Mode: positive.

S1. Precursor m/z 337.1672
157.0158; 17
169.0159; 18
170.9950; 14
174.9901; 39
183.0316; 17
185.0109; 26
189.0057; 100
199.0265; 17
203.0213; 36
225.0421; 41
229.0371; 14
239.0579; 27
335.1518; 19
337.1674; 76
Likely metal adduct ion. Retention 464 s.

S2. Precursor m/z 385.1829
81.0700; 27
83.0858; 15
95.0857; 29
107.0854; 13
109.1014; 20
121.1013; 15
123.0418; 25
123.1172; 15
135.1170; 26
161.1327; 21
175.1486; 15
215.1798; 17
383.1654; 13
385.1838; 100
By mass alone: 161.1327 C12H17+, 135.1170 C10H15+, 123.1172 C9H15+, 121.1013 C9H13+, 109.1014 C8H13+, 107.0854 C8H11+, 95.0857 C7H11+, 83.0858 C6H11+, 81.0700 C6H9+. Candidate ion formulas, none certain: C17H30NaO8+ (95% of fragment height). Retention 471 s.

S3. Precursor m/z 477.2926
57.0704; 46 = C4H9+
91.0541; 6 = C7H7+
123.0415; 2
147.1169; 6 = C11H15+
177.0104; 2
253.0425; 100 = C12H11FO3P+
294.0679; 3
309.1051; 71 = C16H19FO3P+ (C12H24 lost)
350.1329; 2
365.1678; 84 = C20H27FO3P+ (C8H16 lost)
406.1947; 4
421.2301; 5 = C24H35FO3P+ (C4H8 lost)
462.2620; 3
Tentative composition C28H43FO3P+. Retention 561 s.
Ranked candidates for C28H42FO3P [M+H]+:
CC(C)(C)c1ccc(OP(=O)(F)Oc2ccc(C(C)(C)C)cc2C(C)(C)C)c(C(C)(C)C)c1, p=49%
other, p=51%

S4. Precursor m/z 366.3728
57.0703; 37 = C4H9+
69.0702; 49 = C5H9+
71.0859; 23 = C5H11+
81.0701; 25 = C6H9+
83.0857; 59 = C6H11+
95.0855; 34 = C7H11+
97.1013; 57 = C7H13+
109.1013; 19 = C8H13+
111.1169; 31 = C8H15+
121.1013; 20 = C9H13+
149.1322; 21 = C11H17+
331.3357; 26 = C24H43+ (H2O + NH3 lost)
349.3463; 35 = C24H45O+ (NH3 lost)
366.3737; 100 = C24H48NO+ precursor
Likely formula C24H47NO ([M+H]+, ion C24H48NO+). Retention 565 s.

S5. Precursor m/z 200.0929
66.0342; 52 = C4H4N+ (C6H6N4 lost)
90.9766; 7
109.0397; 27
118.0401; 65 = C6H4N3+ (C4H6N2 lost)
122.0714; 6 = C6H8N3+ (C4H2N2 lost)
132.0559; 11 = C7H6N3+ (C3H4N2 lost)
133.0637; 21 = C7H7N3+•
136.0506; 96
159.0666; 82 = C8H7N4+ (C2H3N lost)
160.0745; 85 = C8H8N4+•
173.0822; 12 = C9H9N4+ (HCN lost)
177.0087; 10
182.1183; 24
200.0929; 100 = C10H10N5+ precursor
Composition C10H10N5+; not identified further. Retention 576 s.

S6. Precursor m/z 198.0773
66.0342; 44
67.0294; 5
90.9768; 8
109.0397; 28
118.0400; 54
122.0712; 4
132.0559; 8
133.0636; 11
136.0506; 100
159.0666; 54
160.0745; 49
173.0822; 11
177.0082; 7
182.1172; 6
Neutral losses: C5H8O4 to 66.0342. By mass alone: 132.0559 C7H6N3+, 118.0400 C6H4N3+, 66.0342 C4H4N+. Retention 683 s.

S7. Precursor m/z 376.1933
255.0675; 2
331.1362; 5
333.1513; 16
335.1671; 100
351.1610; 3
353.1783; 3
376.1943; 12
Candidate ion formulas, none certain: C21H30NO3S+ (64% of fragment height). Retention 465 s.

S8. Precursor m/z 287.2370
71.0859; 11 = C5H11+
105.0700; 25 = C8H9+ (C12H22O lost)
117.0700; 14 = C9H9+ (C11H22O lost)
131.0856; 23 = C10H11+ (C10H20O lost)
133.1013; 8 = C10H13+ (C10H18O lost)
145.1012; 12 = C11H13+ (C9H18O lost)
157.1013; 12 = C12H13+ (C8H18O lost)
171.1170; 13 = C13H15+ (C7H16O lost)
185.1326; 9 = C14H17+ (C6H14O lost)
203.1797; 9 = C15H23+ (C5H8O lost)
213.1639; 9 = C16H21+ (C4H10O lost)
243.2107; 9 = C18H27+ (C2H4O lost)
269.2266; 57 = C20H29+ (H2O lost)
287.2372; 100 = C20H31O+ precursor
Likely formula C20H32O2 ([M+H-H2O]+, ion C20H31O+). Retention 461 s.

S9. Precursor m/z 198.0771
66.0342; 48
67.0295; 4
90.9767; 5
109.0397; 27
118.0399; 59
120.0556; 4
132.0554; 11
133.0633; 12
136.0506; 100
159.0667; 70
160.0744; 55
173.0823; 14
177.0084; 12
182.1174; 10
Neutral losses: C5H8O4 to 66.0342. By mass alone: 159.0667 C8H7N4+, 118.0399 C6H4N3+, 66.0342 C4H4N+. Retention 618 s.

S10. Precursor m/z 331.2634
67.0546; 14 = C5H7+
81.0701; 27 = C6H9+
93.0700; 13 = C7H9+
95.0856; 24 = C7H11+
107.0856; 13 = C8H11+
109.1013; 18 = C8H13+
119.0856; 15 = C9H11+
121.1012; 18 = C9H13+
133.1013; 19 = C10H13+ (C12H22O2 lost)
135.1169; 16 = C10H15+ (C12H20O2 lost)
147.1170; 17 = C11H15+ (C11H20O2 lost)
161.1327; 22 = C12H17+ (C10H18O2 lost)
175.1485; 14 = C13H19+ (C9H16O2 lost)
331.2635; 100 = C22H35O2+ precursor
Tentatively the lipid FA 22:4;O (C22H36O3, [M+H-H2O]+). Retention 470 s.

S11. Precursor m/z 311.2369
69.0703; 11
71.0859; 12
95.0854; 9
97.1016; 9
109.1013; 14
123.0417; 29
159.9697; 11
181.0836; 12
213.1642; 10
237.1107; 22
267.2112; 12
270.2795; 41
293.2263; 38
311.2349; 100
Neutral losses: H2O to 293.2263. By mass alone: 109.1013 C8H13+, 97.1016 C7H13+, 95.0854 C7H11+, 71.0859 C5H11+, 69.0703 C5H9+. Retention 460 s.

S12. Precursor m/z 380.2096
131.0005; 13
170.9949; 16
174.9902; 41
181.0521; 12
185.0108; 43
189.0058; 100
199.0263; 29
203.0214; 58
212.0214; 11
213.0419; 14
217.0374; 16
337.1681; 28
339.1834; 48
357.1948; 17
Likely metal adduct ion. Retention 490 s.

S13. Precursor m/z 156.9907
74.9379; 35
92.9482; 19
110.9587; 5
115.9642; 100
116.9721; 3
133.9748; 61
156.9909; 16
Likely inorganic or metal-containing ion. Retention 508 s.

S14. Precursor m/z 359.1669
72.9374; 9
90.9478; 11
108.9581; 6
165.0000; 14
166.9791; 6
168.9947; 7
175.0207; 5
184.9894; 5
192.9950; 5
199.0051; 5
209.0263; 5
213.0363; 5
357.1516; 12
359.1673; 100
Likely iron adduct ion: FeC17H34NOCl+. Retention 461 s.

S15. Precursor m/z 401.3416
57.0704; 4 = C4H9+
69.0703; 4 = C5H9+
81.0701; 13 = C6H9+
95.0856; 14 = C7H11+
107.0855; 4 = C8H11+
109.1013; 7 = C8H13+
123.1170; 3 = C9H15+
135.1170; 4 = C10H15+
157.1013; 4 = C12H13+
159.1169; 4 = C12H15+
175.1116; 7 = C12H15O+
365.3213; 6 = C27H41+ (2 H2O lost)
383.3313; 11 = C27H43O+ (H2O lost)
401.3419; 100 = C27H45O2+ precursor
[M+H]+ of C27H44O2; probably 7-Oxocholesterol, CC(C)CCCC(C)C1CCC2C3C(=O)C=C4CC(O)CCC4(C)C3CCC12C or a near isomer. Likely class: Steroids and steroid derivatives. Retention 517 s.
Ranked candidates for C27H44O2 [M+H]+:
7-Oxocholesterol, CC(C)CCCC(C)C1CCC2C3C(=O)C=C4CC(O)CCC4(C)C3CCC12C, p=35%
CC(C)CCCC(C)C1CCC2C3C(=O)C4OC45CCCCC5(C)C3CCC12C, p=6%
CC(C)CCCC(C)C1CCC2C3C(C=O)=C4CC(O)CCC4(C)C3CCC12C, p=4%
CC(C)CCCC(C)C1CCC2C3C(=O)C=C4CCCC(O)C4(C)C3CCC12C, p=4%
CC(C)CCCC(C)C1CCC2C3=C(CCC21C)C1(C)CCC(O)CC1C(=O)C3 (in silico), p=3%
other, p=48%

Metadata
Organism: Homo sapiens
Acquired on: Q Exactive
Preparation in this study: Positive mode LC-MS/MS on Q Exactive with C8, C18 or polar C18 columns.
Study design: Plasma and cerebrospinal fluid from people with HIV-associated neurocognitive disorder were analysed on a Q Exactive with three different LC columns (C8, C18, polar C18). The design is a column comparison test rather than a biological comparison.
Run details: method: positive mode, polar C18 column, Q Exactive
Study: HIV-Associated Neurocognitive Disorder Column Test
Accession: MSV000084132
